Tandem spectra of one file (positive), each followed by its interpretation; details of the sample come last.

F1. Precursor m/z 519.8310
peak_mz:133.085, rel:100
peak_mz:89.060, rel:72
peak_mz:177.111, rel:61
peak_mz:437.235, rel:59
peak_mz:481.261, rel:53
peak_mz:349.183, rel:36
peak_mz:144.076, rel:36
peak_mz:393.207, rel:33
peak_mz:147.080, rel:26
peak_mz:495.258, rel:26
Low-mass fragments fit 144.076 C5H10N3O2+, 89.060 C4H9O2+. Formula: undetermined. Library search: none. It comes off at 371 s.

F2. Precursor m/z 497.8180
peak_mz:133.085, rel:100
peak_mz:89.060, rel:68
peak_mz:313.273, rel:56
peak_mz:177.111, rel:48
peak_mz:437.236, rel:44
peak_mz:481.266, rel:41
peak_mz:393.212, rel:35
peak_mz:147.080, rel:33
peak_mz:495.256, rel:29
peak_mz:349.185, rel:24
Low-mass fragments fit 89.060 C4H9O2+. Formula: undetermined. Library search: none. It comes off at 373 s.

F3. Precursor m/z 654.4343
peak_mz:412.283, rel:100, label:C26H38NO3+
peak_mz:337.254, rel:53, label:C24H33O+
peak_mz:413.292, rel:34, label:C26H39NO3+•
peak_mz:319.241, rel:24, label:C24H31+
peak_mz:227.143, rel:21, label:C16H19O+
peak_mz:209.133, rel:20
peak_mz:338.258, rel:16
peak_mz:213.162, rel:12
peak_mz:159.118, rel:12
peak_mz:227.183, rel:11
Ion formula probably C39H60NO7+. Estimated probability 0.54. It comes off at 442 s.

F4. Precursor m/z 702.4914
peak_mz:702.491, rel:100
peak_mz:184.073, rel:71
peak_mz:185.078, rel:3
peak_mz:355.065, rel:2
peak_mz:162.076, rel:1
Formula candidates: C39H69NNaO8+ 0.18. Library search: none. It comes off at 550 s.

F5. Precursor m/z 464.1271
peak_mz:360.043, rel:100, label:C18H12ClFNO4+
peak_mz:378.054, rel:64, label:C18H14ClFNO5+ (loss of C5H10O)
peak_mz:446.116, rel:52, label:C23H22ClFNO5+ (loss of H2O)
peak_mz:464.127, rel:50, label:C23H24ClFNO6+ (precursor)
peak_mz:362.041, rel:34, label:C17H13ClNO6+
peak_mz:361.046, rel:22
peak_mz:380.051, rel:22
peak_mz:448.113, rel:19
peak_mz:342.034, rel:14
peak_mz:447.118, rel:13
[M+H]+ of C23H23ClFNO6; a weak lead is COc1cc2c(cc1C(O)c1cccc(Cl)c1F)c(=O)c(C(=O)O)cn2C(CO)C(C)C or something close to it. Likely class: Quinolines and derivatives. Estimated probability 0.50. It comes off at 320 s.
Ranked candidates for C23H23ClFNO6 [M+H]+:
  COc1cc2c(cc1C(O)c1cccc(Cl)c1F)c(=O)c(C(=O)O)cn2C(CO)C(C)C (30%)
  COc1cc2c(cc1Cc1ccc(O)c(Cl)c1F)c(=O)c(C(=O)O)cn2C(CO)C(C)C (22%)
  COc1cc2c(cc1Cc1cccc(Cl)c1F)c(O)c(C(=O)O)c(=O)n2C(CO)C(C)C (4%)
  something else (44%)

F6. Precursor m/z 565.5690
peak_mz:282.279, rel:100, label:C18H36NO+
peak_mz:310.310, rel:83, label:C20H40NO+
peak_mz:299.306, rel:25, label:C18H39N2O+
peak_mz:327.336, rel:19, label:C20H43N2O+
peak_mz:309.326, rel:17, label:C20H41N2+
peak_mz:283.282, rel:17
peak_mz:311.315, rel:15
peak_mz:281.295, rel:14, label:C18H37N2+
peak_mz:565.563, rel:9, label:C36H73N2O2+ (precursor)
peak_mz:300.310, rel:5
Likely N-[2-(hexadecanoylamino)ethyl]octadecanamide, CCCCCCCCCCCCCCCCCC(=O)NCCNC(=O)CCCCCCCCCCCCCCC or a close isomer (C36H72N2O2, [M+H]+). Likely class: Fatty Acyls. Estimated probability 0.73. It comes off at 559 s.
Ranked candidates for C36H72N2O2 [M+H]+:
  N-[2-(hexadecanoylamino)ethyl]octadecanamide, CCCCCCCCCCCCCCCCCC(=O)NCCNC(=O)CCCCCCCCCCCCCCC (73%)
  something else (27%)

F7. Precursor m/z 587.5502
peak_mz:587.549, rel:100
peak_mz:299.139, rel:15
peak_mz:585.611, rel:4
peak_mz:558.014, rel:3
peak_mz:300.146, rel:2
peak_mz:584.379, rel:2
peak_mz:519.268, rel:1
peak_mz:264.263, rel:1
Composition C36H72N2NaO2+; not identified further. Another ion of the same compound would help confirm this. It comes off at 563 s.

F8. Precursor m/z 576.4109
peak_mz:277.216, rel:100, label:C18H29O2+
peak_mz:233.190, rel:81, label:C16H25O+
peak_mz:133.086, rel:79, label:C6H13O3+
peak_mz:165.091, rel:45, label:C10H13O2+
peak_mz:89.060, rel:40, label:C4H9O2+
peak_mz:177.112, rel:35, label:C8H17O4+
peak_mz:121.065, rel:33, label:C8H9O+
peak_mz:559.384, rel:31, label:C30H55O9+ (loss of NH3)
peak_mz:447.258, rel:23, label:C22H39O9+
peak_mz:278.219, rel:23
Tentatively Anapoe-X-114, CC(C)(C)CC(C)(C)c1ccc(OCCOCCOCCOCCOCCOCCOCCOCCO)cc1 (C30H54O9, [M+NH4]+). Likely class: Benzene and substituted derivatives. Estimated probability 0.59. It comes off at 401 s.
Ranked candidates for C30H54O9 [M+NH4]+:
  Anapoe-X-114, CC(C)(C)CC(C)(C)c1ccc(OCCOCCOCCOCCOCCOCCOCCOCCO)cc1 (59%)
  something else (41%)

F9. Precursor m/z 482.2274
peak_mz:289.154, rel:100, label:C16H21N2O3+
peak_mz:301.154, rel:67, label:C17H21N2O3+
peak_mz:194.081, rel:50, label:C10H12NO3+
peak_mz:152.071, rel:33, label:C8H10NO2+
peak_mz:290.158, rel:20
peak_mz:229.133, rel:17, label:C14H17N2O+
peak_mz:302.157, rel:16
peak_mz:153.076, rel:6
peak_mz:462.097, rel:6
peak_mz:346.050, rel:5
Ion C26H32N3O6+, likely [M+H]+ of C26H31N3O6; structure open. Estimated probability 0.89. It comes off at 331 s.

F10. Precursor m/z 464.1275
peak_mz:360.044, rel:100, label:C18H12ClFNO4+
peak_mz:378.054, rel:62, label:C18H14ClFNO5+ (loss of C5H10O)
peak_mz:446.117, rel:57, label:C23H22ClFNO5+ (loss of H2O)
peak_mz:464.128, rel:54, label:C23H24ClFNO6+ (precursor)
peak_mz:362.039, rel:27
peak_mz:448.113, rel:24
peak_mz:447.120, rel:19
peak_mz:361.046, rel:19
peak_mz:380.053, rel:15
peak_mz:342.033, rel:13
[M+H]+ of C23H23ClFNO6; a weak lead is COc1cc2c(cc1C(O)c1cccc(Cl)c1F)c(=O)c(C(=O)O)cn2C(CO)C(C)C or something close to it. Likely class: Quinolines and derivatives. Estimated probability 0.50. It comes off at 320 s.
Ranked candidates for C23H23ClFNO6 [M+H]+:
  COc1cc2c(cc1C(O)c1cccc(Cl)c1F)c(=O)c(C(=O)O)cn2C(CO)C(C)C (30%)
  COc1cc2c(cc1Cc1ccc(O)c(Cl)c1F)c(=O)c(C(=O)O)cn2C(CO)C(C)C (22%)
  COc1cc2c(cc1Cc1cccc(Cl)c1F)c(O)c(C(=O)O)c(=O)n2C(CO)C(C)C (4%)
  something else (44%)

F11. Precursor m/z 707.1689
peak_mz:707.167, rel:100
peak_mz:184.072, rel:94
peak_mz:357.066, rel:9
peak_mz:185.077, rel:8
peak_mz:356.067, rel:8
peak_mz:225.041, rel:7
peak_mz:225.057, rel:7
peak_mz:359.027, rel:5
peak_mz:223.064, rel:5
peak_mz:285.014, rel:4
Likely siloxane background ion. A better scan would help confirm this. Estimated probability 0.93. It comes off at 559 s.

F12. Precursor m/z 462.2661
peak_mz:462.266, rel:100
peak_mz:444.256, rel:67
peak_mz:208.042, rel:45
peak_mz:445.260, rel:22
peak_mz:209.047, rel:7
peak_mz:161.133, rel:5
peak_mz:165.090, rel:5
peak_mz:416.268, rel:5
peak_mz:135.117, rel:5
Losses from the precursor: H2O to 444.256. Low-mass fragments fit 161.133 C12H17+, 135.117 C10H15+. Formula: undetermined. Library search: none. It comes off at 452 s.

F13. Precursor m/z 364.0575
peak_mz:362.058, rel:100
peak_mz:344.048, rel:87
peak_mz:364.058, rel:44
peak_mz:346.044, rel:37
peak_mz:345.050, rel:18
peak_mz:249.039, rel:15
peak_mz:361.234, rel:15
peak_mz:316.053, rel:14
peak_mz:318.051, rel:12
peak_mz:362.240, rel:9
Losses from the precursor: CH2O2 to 318.051, CH4S to 316.053. Formula: undetermined. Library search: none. It comes off at 336 s.

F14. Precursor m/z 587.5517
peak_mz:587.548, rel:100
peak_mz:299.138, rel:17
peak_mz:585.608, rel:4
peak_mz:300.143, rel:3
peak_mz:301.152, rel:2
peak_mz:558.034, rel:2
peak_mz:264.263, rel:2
Composition C36H72N2NaO2+; not identified further. Another ion of the same compound would help confirm this. It comes off at 560 s.

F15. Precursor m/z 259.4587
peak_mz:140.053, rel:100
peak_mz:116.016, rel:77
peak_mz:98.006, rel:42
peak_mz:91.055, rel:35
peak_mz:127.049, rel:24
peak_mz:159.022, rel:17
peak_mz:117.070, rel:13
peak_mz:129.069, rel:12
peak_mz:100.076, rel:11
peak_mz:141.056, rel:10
Formula: undetermined. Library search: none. It comes off at 317 s.

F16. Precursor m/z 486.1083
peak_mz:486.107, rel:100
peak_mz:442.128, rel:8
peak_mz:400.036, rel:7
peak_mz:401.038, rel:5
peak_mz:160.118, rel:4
Composition C23H23ClFNNaO6+; not identified further. Another ion of the same compound would help confirm this. It comes off at 325 s.

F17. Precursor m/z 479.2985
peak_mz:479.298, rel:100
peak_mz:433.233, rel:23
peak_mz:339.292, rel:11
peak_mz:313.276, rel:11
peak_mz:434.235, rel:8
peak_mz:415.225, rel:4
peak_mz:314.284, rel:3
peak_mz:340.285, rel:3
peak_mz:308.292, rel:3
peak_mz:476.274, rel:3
Ion formula probably C25H44NaO7+. Another ion of the same compound would help confirm this. It comes off at 387 s.

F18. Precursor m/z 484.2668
peak_mz:299.258, rel:100, label:C18H35O3+
peak_mz:300.262, rel:26
peak_mz:155.010, rel:23, label:C3H8O5P+
peak_mz:173.020, rel:13, label:C3H10O6P+
peak_mz:98.984, rel:13, label:H4O4P+
peak_mz:437.266, rel:10
peak_mz:405.265, rel:10
peak_mz:88.039, rel:9, label:C3H6NO2+
peak_mz:312.255, rel:9
peak_mz:225.222, rel:5, label:C15H29O+
A weak lead: LPS 15:0, C21H42NO9P, [M+H]+. Estimated probability 0.60. It comes off at 363 s.

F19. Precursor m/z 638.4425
peak_mz:414.299, rel:100, label:C26H40NO3+
peak_mz:339.269, rel:34, label:C24H35O+
peak_mz:415.302, rel:33
peak_mz:201.164, rel:25, label:C15H21+
peak_mz:321.259, rel:14
peak_mz:215.178, rel:13, label:C16H23+
peak_mz:158.081, rel:11, label:C7H12NO3+
peak_mz:175.149, rel:10
peak_mz:161.133, rel:9, label:C12H17+
peak_mz:149.131, rel:8
Ion C39H60NO6+, likely [M+H]+ of C39H59NO6; structure open. Estimated probability 0.75. It comes off at 482 s.
Ranked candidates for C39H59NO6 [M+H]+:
  CC(C)Cc1ccc(C(C)C(=O)OC2CCC3(C)C(C2)CC(O)C2C3CCC3(C)C(C(C)CCC(=O)NCC(=O)O)CCC23)cc1 (in silico) (14%)
  CC(C)Cc1ccc(C(C)C(=O)OC2CC3CC(O)CCC3(C)C3CCC4(C)C(C(C)CCC(=O)NCC(=O)O)CCC4C23)cc1 (in silico) (4%)
  something else (82%)

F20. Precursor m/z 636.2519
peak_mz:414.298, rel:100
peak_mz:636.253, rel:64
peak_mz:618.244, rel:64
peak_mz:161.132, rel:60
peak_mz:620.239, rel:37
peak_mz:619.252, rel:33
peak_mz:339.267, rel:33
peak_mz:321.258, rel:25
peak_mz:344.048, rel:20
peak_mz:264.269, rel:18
Low-mass fragments fit 161.132 C12H17+. Formula: undetermined. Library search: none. It comes off at 488 s.

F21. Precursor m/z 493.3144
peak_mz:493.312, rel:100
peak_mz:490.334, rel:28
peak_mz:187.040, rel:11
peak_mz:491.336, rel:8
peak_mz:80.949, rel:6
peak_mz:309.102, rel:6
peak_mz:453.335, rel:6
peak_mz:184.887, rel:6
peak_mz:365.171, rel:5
Ion formula probably C26H46NaO7+. Another ion of the same compound would help confirm this. It comes off at 572 s.

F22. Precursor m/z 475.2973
peak_mz:251.047, rel:100
peak_mz:307.108, rel:60, label:C16H20O4P+
peak_mz:363.171, rel:49, label:C20H28O4P+
peak_mz:252.046, rel:14
peak_mz:364.178, rel:11, label:C20H29O4P+•
peak_mz:308.111, rel:9
Ion C28H44O4P+, likely [M+H]+ of C28H43O4P; structure open. Likely class: Organic phosphoric acids and derivatives. Estimated probability 0.90. It comes off at 465 s.
Ranked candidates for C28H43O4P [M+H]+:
  bis(2,4-ditert-butylphenyl) hydrogen phosphate, CC(C)(C)c1ccc(OP(=O)(O)Oc2ccc(C(C)(C)C)cc2C(C)(C)C)c(C(C)(C)C)c1 (30%)
  bis(2,6-ditert-butylphenyl) hydrogen phosphate, CC(C)(C)c1cccc(C(C)(C)C)c1OP(=O)(O)Oc1c(C(C)(C)C)cccc1C(C)(C)C (7%)
  CC(C)(C)CC(C)(C)c1ccc(OP(=O)(O)Oc2ccc(C(C)(C)CC(C)(C)C)cc2)cc1 (4%)
  bis(3,5-ditert-butylphenyl) hydrogen phosphate, CC(C)(C)c1cc(OP(=O)(O)Oc2cc(C(C)(C)C)cc(C(C)(C)C)c2)cc(C(C)(C)C)c1 (3%)
  something else (56%)

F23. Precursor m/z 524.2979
peak_mz:339.288, rel:100, label:C21H39O3+
peak_mz:340.293, rel:35
peak_mz:352.277, rel:18
peak_mz:155.010, rel:18, label:C3H8O5P+
peak_mz:173.021, rel:15, label:C3H10O6P+
peak_mz:184.075, rel:10, label:C12H10NO+
peak_mz:306.276, rel:8
peak_mz:341.301, rel:8
peak_mz:419.250, rel:7
peak_mz:265.250, rel:7
A weak lead: LPS 18:1, C24H46NO9P, [M+H]+. Estimated probability 0.66. It comes off at 390 s.

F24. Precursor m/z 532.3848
peak_mz:277.216, rel:100, label:C18H29O2+ from *CCOCCOc1ccc(C(C)(C)CC(C)(C)C)cc1
peak_mz:233.190, rel:97, label:C16H25O+ from *CCOc1ccc(C(C)(C)CC(C)(C)C)cc1
peak_mz:133.086, rel:76
peak_mz:165.091, rel:60, label:C10H13O2+
peak_mz:121.065, rel:52, label:C8H9O+
peak_mz:89.060, rel:43
peak_mz:403.232, rel:40, label:C20H35O8+ from *c1ccc(OCCOCCOCCOCCOCCOCCOCCO)cc1
peak_mz:177.112, rel:31
peak_mz:147.080, rel:29, label:C10H11O+
peak_mz:515.358, rel:27, label:C28H51O8+ (loss of NH3)
[M+NH4]+ of C28H50O8, probably CC(C)(C)CC(C)(C)c1ccc(OCCOCCOCCOCCOCCOCCOCCO)cc1. Likely class: Benzene and substituted derivatives. Estimated probability 0.76. It comes off at 402 s.
Ranked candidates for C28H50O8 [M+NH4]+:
  CC(C)(C)CC(C)(C)c1ccc(OCCOCCOCCOCCOCCOCCOCCO)cc1 (76%)
  something else (24%)

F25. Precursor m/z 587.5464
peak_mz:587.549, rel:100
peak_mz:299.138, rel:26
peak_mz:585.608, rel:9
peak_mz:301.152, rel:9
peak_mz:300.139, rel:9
Composition C36H72N2NaO2+; not identified further. Another ion of the same compound would help confirm this. It comes off at 559 s.

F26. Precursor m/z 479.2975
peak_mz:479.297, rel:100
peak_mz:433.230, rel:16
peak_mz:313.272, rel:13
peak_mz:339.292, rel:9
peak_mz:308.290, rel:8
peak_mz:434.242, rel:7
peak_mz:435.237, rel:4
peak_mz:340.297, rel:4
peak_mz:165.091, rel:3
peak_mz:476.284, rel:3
Composition C25H44NaO7+; not identified further. Another ion of the same compound would help confirm this. It comes off at 389 s.

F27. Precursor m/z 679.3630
peak_mz:448.257, rel:100
peak_mz:509.274, rel:96, label:C28H37N4O5+
peak_mz:465.287, rel:95
peak_mz:466.290, rel:37
peak_mz:510.273, rel:27
peak_mz:449.258, rel:22
peak_mz:361.193, rel:19
peak_mz:214.118, rel:12, label:C9H16N3O3+
peak_mz:171.093, rel:11
peak_mz:127.049, rel:10
[M+H]+ of C36H50N6O5S; a weak lead is CC(C)c1nc(CN(C)C(=O)NC(CCN2CCOCC2)C(=O)NC(CCC(Cc2ccccc2)NC(=O)O)Cc2ccccc2)cs1 or something close to it. Likely class: Carboxylic acids and derivatives. Estimated probability 0.52. It comes off at 317 s.
Ranked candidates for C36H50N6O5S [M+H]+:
  CC(C)c1nc(CN(C)C(=O)NC(CCN2CCOCC2)C(=O)NC(CCC(Cc2ccccc2)NC(=O)O)Cc2ccccc2)cs1 (39%)
  something else (61%)

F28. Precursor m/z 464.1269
peak_mz:360.044, rel:100, label:C18H12ClFNO4+
peak_mz:378.054, rel:63, label:C18H14ClFNO5+ (loss of C5H10O)
peak_mz:446.116, rel:49, label:C23H22ClFNO5+ (loss of H2O)
peak_mz:464.126, rel:49, label:C23H24ClFNO6+ (precursor)
peak_mz:362.041, rel:32, label:C17H13ClNO6+
peak_mz:380.052, rel:20
peak_mz:361.046, rel:19
peak_mz:448.114, rel:17
peak_mz:447.120, rel:15
peak_mz:379.058, rel:13
[M+H]+ of C23H23ClFNO6; a weak lead is COc1cc2c(cc1C(O)c1cccc(Cl)c1F)c(=O)c(C(=O)O)cn2C(CO)C(C)C or something close to it. Likely class: Quinolines and derivatives. Estimated probability 0.50. It comes off at 325 s.
Ranked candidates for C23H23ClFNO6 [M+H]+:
  COc1cc2c(cc1C(O)c1cccc(Cl)c1F)c(=O)c(C(=O)O)cn2C(CO)C(C)C (30%)
  COc1cc2c(cc1Cc1ccc(O)c(Cl)c1F)c(=O)c(C(=O)O)cn2C(CO)C(C)C (22%)
  COc1cc2c(cc1Cc1cccc(Cl)c1F)c(O)c(C(=O)O)c(=O)n2C(CO)C(C)C (4%)
  something else (44%)

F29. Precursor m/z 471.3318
peak_mz:121.065, rel:100, label:C8H9O+
peak_mz:233.189, rel:81, label:C16H25O+
peak_mz:165.091, rel:53, label:C10H13O2+
peak_mz:277.216, rel:39, label:C18H29O2+
peak_mz:89.060, rel:36
peak_mz:147.080, rel:35, label:C10H11O+
peak_mz:133.085, rel:28
peak_mz:234.193, rel:22
peak_mz:209.117, rel:14, label:C12H17O3+
peak_mz:359.203, rel:12
Tentatively CC(C)(C)CC(C)(C)c1ccc(OCCOCCOCCOCCOCCOCCO)cc1 (C26H46O7, [M+H]+). Likely class: Benzene and substituted derivatives. Estimated probability 0.63. It comes off at 405 s.
Ranked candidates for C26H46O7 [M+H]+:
  CC(C)(C)CC(C)(C)c1ccc(OCCOCCOCCOCCOCCOCCO)cc1 (63%)
  something else (37%)

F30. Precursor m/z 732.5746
peak_mz:414.301, rel:100, label:C26H40NO3+
peak_mz:339.269, rel:23, label:C24H35O+
peak_mz:415.308, rel:15, label:C26H41NO3+•
peak_mz:184.074, rel:13
peak_mz:321.256, rel:12, label:C24H33+
peak_mz:186.013, rel:7
peak_mz:161.133, rel:7
peak_mz:416.308, rel:6
peak_mz:414.238, rel:6
peak_mz:133.101, rel:6, label:C10H13+
Ion C44H78NO7+, likely [M+H]+ of C44H77NO7; structure open. Estimated probability 0.83. It comes off at 544 s.
Ranked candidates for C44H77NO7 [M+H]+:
  CCCCCCC(O)CCCCCCCCCCC(=O)OC1CCC2(C)C(CCC3C2CC(O)C2(C)C(C(C)CCC(=O)NCC(=O)O)CCC32)C1 (in silico) (16%)
  something else (84%)

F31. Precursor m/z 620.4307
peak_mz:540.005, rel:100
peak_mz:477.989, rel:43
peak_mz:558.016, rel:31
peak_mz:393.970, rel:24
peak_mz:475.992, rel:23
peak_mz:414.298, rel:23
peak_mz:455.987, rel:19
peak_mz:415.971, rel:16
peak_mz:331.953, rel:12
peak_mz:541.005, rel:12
Ion formula probably C39H58NO5+. Another ion of the same compound would help confirm this. Much of the strong signal is not assigned to this ion. It comes off at 481 s.

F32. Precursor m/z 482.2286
peak_mz:289.155, rel:100, label:C16H21N2O3+
peak_mz:301.154, rel:95, label:C17H21N2O3+
peak_mz:152.070, rel:38, label:C8H10NO2+
peak_mz:194.081, rel:35, label:C10H12NO3+
peak_mz:229.134, rel:31, label:C14H17N2O+
peak_mz:290.157, rel:23
peak_mz:302.157, rel:16
peak_mz:195.085, rel:11
peak_mz:166.086, rel:9, label:C9H12NO2+
peak_mz:442.121, rel:9
Ion C26H32N3O6+, likely [M+H]+ of C26H31N3O6; structure open. Estimated probability 0.89. It comes off at 329 s.

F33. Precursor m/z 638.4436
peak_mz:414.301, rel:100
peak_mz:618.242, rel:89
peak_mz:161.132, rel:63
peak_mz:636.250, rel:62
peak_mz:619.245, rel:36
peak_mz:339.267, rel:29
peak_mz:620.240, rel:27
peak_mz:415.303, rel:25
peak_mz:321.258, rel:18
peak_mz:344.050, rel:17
Ion formula probably C39H60NO6+. A better scan would help confirm this. It comes off at 485 s.

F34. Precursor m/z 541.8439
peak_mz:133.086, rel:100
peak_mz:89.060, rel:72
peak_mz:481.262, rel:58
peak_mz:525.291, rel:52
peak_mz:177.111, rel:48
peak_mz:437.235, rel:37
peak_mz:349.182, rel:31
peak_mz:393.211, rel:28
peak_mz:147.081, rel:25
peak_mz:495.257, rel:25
Low-mass fragments fit 133.086 C6H13O3+, 89.060 C4H9O2+. Formula: undetermined. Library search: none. It comes off at 373 s.

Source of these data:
Organism: Homo sapiens
Instrument: maXis
Preparation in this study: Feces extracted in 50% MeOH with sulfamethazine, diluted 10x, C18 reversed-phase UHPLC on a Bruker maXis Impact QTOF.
Extract: 50% methanol
Material: feces
Method: C18 RP-UHPLC, Bruker maXis Impact
Treatment: with buffer
Clinical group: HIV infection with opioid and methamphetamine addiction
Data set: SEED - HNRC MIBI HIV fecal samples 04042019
